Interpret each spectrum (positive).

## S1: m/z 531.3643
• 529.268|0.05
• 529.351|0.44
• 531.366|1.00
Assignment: Tentative composition C30H52NaO6+. Observed at 6.4 min.

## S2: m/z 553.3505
• 98.983|0.07
• 125.097|0.10
• 155.009|0.23 C3H8O5P+
• 173.020|0.06 C3H10O6P+
• 199.130|0.06
• 217.143|0.07 C11H21O4+
• 239.238|0.16 C16H31O+
• 240.246|0.05
• 313.274|0.28 C19H37O3+
• 314.277|0.07
• 393.232|0.06
• 455.374|1.00 C27H51O5+
• 456.380|0.31
Assignment: Tentatively the lipid PA 24:0;O (C27H53O9P, [M+H]+). Observed at 8.1 min.

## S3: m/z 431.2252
• 107.062|0.07
• 124.086|0.09 C6H10N3+
• 125.069|0.16
• 142.096|0.21
• 250.190|1.00 C14H24N3O+
• 251.196|0.16
• 268.202|0.50 C14H26N3O2+
• 269.205|0.08
• 429.209|0.15
• 431.224|0.12 C22H31N4O5+ precursor
Assignment: Tentative composition C22H31N4O5+. A better scan would help confirm this. Observed at 3.6 min.
Candidates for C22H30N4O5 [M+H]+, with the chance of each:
- CC1NC(C(=O)NC(C(=O)NC(C(=O)O)C(C)O)C(C)C)Cc2c1[nH]c1ccccc21 (in silico): 0.12
- not listed: 0.88

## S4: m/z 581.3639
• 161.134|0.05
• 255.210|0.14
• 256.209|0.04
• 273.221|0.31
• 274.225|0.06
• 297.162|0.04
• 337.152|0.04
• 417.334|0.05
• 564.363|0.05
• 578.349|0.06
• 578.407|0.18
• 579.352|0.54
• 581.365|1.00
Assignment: Tentative composition C40H45N4+. A better scan would help confirm this. Observed at 4.5 min.

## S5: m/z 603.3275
• 85.101|0.02
• 120.965|0.10
• 125.096|0.06 C8H13O+
• 171.101|0.03
• 189.111|0.05 C9H17O4+
• 211.094|0.04 C9H16NaO4+
• 227.128|0.08 C12H19O4+
• 239.237|0.04
• 249.110|0.02
• 267.121|0.02
• 347.088|0.08 C12H21NaO8P+
• 365.095|0.03
• 415.219|0.05 C19H37NaO6P+
• 433.232|0.05
• 483.370|0.20
• 484.372|0.06
• 505.350|1.00 C28H50NaO6+
• 506.354|0.30
• 507.358|0.04
• 523.362|0.06 C28H52NaO7+
• 524.364|0.03
• 601.406|0.02
• 603.326|0.49 C28H53NaO10P+ precursor
Assignment: Tentatively the lipid PA 25:1;O2 (C28H53O10P, [M+Na]+). Observed at 8.1 min.

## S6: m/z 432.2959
• 87.045|0.05 C4H7O2+
• 100.074|0.02
• 109.098|0.02
• 110.060|0.02
• 128.070|0.44 C6H10NO2+
• 129.074|0.04
• 130.086|0.02
• 139.110|0.02
• 146.080|1.00 C6H12NO3+
• 147.085|0.07
• 155.106|0.03
• 173.119|0.02
• 179.107|0.01
• 228.158|0.03
• 242.177|0.01
• 246.151|0.02
• 282.168|0.02
• 300.180|0.02
• 318.192|0.27 C15H28NO6+
• 319.196|0.06
• 430.365|0.03
• 432.295|0.16 C22H42NO7+ precursor
Assignment: Tentative composition C22H42NO7+. Observed at 4.7 min.

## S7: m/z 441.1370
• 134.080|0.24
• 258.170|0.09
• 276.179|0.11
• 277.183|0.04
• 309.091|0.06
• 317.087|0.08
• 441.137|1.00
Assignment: Composition C18H26NaO11+; not identified further. A better scan would help confirm this. Observed at 3.0 min.

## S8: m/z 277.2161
• 81.069|0.08 C6H9+
• 107.085|0.05 C8H11+
• 109.064|0.13 C7H9O+
• 111.044|0.04 C6H7O2+
• 133.099|0.04
• 137.059|1.00 C8H9O2+
• 138.061|0.11
• 145.103|0.04
• 257.266|0.10
• 274.276|0.10
• 275.276|0.47
Assignment: Ion C18H29O2+, likely [M+H]+ of C18H28O2; structure open. Observed at 5.7 min.
Candidates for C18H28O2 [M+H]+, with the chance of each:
- 2-methyl-5-undecylcyclohexa-2,5-diene-1,4-dione, CCCCCCCCCCCC1=CC(=O)C(C)=CC1=O: 0.27
- CCCCCCCCCCCC1=CC(=O)C=C(C)C1=O (in silico): 0.06
- not listed: 0.67

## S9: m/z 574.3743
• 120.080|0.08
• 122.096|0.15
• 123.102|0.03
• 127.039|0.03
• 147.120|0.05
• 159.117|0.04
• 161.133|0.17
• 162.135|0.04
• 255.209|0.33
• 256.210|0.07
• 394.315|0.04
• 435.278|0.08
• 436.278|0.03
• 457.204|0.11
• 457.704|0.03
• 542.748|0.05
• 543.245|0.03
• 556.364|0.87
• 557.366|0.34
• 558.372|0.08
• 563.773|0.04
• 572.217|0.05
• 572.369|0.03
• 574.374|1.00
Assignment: Precursor loses H2O to 556.364. Fragments with one fitting formula: 161.133 C12H17+, 122.096 C8H12N+, 120.080 C8H10N+. Candidate ion formulas, none certain: C31H53NNaO7+, score 0.16. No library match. Observed at 4.2 min.

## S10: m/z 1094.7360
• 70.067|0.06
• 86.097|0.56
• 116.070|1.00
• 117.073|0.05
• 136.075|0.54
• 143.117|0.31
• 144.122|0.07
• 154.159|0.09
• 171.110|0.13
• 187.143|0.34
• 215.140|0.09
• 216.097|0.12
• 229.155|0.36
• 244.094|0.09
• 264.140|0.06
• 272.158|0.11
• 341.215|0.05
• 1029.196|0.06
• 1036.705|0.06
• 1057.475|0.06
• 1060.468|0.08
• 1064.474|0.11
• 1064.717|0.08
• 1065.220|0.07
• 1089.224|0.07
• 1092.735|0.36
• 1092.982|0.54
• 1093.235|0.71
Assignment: Fragments with one fitting formula: 154.159 C10H20N+, 116.070 C5H10NO2+, 86.097 C5H12N+. Commonly read as 86.097 (leucine or isoleucine immonium), though other structures fit. No formula scored well. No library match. Observed at 5.4 min.

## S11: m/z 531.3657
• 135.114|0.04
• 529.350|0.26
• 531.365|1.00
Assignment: Tentative composition C30H52NaO6+. A better scan would help confirm this. Observed at 6.3 min.

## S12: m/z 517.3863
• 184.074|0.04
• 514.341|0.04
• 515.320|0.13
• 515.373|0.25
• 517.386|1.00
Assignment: Tentative composition C32H53O5+. A better scan would help confirm this. Observed at 7.5 min.

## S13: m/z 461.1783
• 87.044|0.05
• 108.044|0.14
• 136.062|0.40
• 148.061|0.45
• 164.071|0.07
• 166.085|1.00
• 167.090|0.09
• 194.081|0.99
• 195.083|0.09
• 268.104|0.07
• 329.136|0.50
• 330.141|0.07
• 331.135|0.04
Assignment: Precursor loses C5H8O4 to 329.136. Fragments with one fitting formula: 87.044 C4H7O2+. No formula scored well. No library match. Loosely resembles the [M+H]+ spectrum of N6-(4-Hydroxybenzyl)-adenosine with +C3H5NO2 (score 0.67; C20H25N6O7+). Observed at 3.7 min.

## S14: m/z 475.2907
• 85.029|0.06 C4H5O2+
• 95.088|0.07
• 97.067|0.07
• 99.079|0.09
• 109.032|0.06
• 109.101|0.07 C8H13+
• 119.083|0.08
• 125.094|0.08
• 133.101|0.07 C10H13+
• 135.079|0.06 C9H11O+
• 135.117|0.12 C10H15+
• 141.128|0.24 C9H17O+
• 145.102|0.08
• 149.098|0.07
• 151.110|0.14
• 153.131|0.12
• 157.119|0.06
• 161.132|0.14 C12H17+
• 163.110|0.17
• 169.122|0.10 C10H17O2+
• 177.125|0.10
• 179.142|0.13 C12H19O+
• 189.108|0.06
• 259.207|0.12
• 277.215|0.58 C18H29O2+
• 278.219|0.12
• 295.226|1.00 C18H31O3+
• 296.233|0.13
Assignment: Tentative composition C24H43O9+. A better scan would help confirm this. Observed at 5.1 min.

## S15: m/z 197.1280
• 118.064|0.05
• 119.071|0.11
• 122.060|0.06 C7H8NO+
• 126.090|0.07 C7H12NO+
• 132.082|0.06
• 134.096|1.00 C9H12N+
• 135.101|0.06
• 154.086|0.06 C8H12NO2+
• 161.105|0.10
Assignment: Ion C10H17N2O2+, likely [M+H]+ of C10H16N2O2; structure open. Observed at 0.6 min.

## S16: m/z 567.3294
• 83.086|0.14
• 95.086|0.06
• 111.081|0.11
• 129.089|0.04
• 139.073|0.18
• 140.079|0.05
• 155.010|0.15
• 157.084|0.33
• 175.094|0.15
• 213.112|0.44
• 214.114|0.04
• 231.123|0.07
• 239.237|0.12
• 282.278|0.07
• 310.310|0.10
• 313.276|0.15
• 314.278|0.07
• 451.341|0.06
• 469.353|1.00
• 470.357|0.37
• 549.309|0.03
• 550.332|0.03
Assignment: Precursor loses H3PO4 to 469.353. Fragments with one fitting formula: 111.081 C7H11O+, 95.086 C7H11+, 83.086 C6H11+. No formula scored well. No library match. Observed at 7.9 min.

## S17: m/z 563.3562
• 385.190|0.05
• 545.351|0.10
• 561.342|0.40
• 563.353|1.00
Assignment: Ion C30H52NaO8+, likely [M+Na]+ of C30H52O8; structure open. Observed at 5.2 min.

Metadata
Source given for the study: food metagenome
Instrument: maXis
Study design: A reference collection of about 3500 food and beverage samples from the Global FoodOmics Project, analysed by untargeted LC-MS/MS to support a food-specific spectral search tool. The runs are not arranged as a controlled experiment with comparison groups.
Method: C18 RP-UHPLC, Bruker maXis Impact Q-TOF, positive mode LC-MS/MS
Extract: ethanol
Material: food and beverage
Dataset: Global Foodomics dataset 3500
Repository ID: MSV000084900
